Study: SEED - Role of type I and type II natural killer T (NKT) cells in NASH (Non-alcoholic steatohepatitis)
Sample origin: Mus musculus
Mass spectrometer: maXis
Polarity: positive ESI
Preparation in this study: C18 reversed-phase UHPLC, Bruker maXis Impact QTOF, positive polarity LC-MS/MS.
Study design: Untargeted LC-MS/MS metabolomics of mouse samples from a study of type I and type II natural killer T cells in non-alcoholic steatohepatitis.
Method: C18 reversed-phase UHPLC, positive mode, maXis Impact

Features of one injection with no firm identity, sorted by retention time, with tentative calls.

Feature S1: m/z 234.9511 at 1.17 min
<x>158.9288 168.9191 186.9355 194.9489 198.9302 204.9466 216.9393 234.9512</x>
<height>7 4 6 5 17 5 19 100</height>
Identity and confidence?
Likely inorganic or metal-containing ion. (p = 0.80)

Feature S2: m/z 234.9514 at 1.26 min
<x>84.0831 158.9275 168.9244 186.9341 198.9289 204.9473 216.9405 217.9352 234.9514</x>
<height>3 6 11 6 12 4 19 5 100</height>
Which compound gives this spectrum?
Likely inorganic or metal-containing ion. (p = 0.80)

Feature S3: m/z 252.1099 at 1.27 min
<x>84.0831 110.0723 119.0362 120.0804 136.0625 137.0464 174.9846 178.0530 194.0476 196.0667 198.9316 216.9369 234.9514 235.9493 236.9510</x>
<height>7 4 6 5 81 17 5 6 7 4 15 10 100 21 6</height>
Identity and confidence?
Best ion formula, uncertain: C10H14N5O3+. Much of the strong signal is not assigned to this ion.

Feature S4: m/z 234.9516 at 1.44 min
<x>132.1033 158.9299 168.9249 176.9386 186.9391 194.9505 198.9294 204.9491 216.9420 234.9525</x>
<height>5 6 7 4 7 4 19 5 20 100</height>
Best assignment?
Likely inorganic or metal-containing ion. (p = 0.80)

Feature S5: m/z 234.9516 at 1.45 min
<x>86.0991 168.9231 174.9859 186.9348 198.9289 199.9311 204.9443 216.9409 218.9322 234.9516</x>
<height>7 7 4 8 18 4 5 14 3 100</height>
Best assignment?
Likely inorganic or metal-containing ion. (p = 0.80)

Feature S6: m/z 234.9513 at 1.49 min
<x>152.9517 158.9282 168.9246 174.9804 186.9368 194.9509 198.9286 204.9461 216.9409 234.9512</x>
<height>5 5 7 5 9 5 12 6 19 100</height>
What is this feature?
Likely inorganic or metal-containing ion. (p = 0.80)

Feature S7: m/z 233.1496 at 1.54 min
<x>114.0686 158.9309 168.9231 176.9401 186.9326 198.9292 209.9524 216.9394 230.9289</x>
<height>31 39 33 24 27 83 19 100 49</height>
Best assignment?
The ion is C10H21N2O4+. This scan alone may not settle the call. Much of the strong signal is not assigned to this ion.

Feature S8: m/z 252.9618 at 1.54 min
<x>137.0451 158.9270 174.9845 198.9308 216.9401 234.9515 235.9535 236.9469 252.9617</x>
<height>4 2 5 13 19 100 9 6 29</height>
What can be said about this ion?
Likely inorganic or metal-containing ion. (p = 0.80)

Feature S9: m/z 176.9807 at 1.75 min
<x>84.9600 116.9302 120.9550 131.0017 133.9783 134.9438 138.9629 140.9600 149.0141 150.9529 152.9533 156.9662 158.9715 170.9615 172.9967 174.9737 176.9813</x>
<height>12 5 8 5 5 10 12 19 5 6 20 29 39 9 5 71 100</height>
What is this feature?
Likely inorganic or metal-containing ion. (p = 0.80)

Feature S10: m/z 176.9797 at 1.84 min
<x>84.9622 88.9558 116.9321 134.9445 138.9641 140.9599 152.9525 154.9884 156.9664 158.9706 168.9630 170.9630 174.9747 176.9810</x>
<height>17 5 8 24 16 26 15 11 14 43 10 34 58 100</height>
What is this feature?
Likely inorganic or metal-containing ion. (p = 0.80)

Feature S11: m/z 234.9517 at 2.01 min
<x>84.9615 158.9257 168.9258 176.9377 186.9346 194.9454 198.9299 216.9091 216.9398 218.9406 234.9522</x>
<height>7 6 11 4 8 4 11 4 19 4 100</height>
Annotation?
Likely inorganic or metal-containing ion. (p = 0.80)

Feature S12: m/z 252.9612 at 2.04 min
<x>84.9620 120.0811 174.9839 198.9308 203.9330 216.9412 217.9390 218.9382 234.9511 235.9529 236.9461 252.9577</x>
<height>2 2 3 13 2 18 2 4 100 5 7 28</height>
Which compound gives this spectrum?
Likely inorganic or metal-containing ion. (p = 0.80)

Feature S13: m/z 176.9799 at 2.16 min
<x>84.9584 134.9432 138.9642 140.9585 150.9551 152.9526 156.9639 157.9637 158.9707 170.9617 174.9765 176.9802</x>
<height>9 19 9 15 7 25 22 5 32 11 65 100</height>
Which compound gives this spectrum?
Likely inorganic or metal-containing ion. (p = 0.80)

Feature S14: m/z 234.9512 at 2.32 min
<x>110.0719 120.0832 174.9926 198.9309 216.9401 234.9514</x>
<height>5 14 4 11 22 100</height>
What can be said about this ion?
Likely inorganic or metal-containing ion. (p = 0.80)

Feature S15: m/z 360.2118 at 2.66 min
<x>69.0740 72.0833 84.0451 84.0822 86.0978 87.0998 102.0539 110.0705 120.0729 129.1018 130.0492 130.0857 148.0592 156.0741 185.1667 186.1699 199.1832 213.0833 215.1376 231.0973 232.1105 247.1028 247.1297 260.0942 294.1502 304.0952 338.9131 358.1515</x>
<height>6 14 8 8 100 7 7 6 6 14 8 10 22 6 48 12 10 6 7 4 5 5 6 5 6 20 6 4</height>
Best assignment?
Best ion formula, uncertain: C16H30N3O6+. This scan alone may not settle the call.

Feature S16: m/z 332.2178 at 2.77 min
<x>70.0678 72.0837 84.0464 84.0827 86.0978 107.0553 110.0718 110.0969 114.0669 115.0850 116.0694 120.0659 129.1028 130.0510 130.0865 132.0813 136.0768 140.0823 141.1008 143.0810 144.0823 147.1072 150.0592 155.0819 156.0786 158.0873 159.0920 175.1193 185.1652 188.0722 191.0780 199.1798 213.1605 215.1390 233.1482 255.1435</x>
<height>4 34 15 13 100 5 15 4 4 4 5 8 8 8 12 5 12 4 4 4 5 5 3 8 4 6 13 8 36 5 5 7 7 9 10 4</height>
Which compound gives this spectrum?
Ion C15H30N3O5+, likely [M+H]+ of C15H29N3O5; structure open.
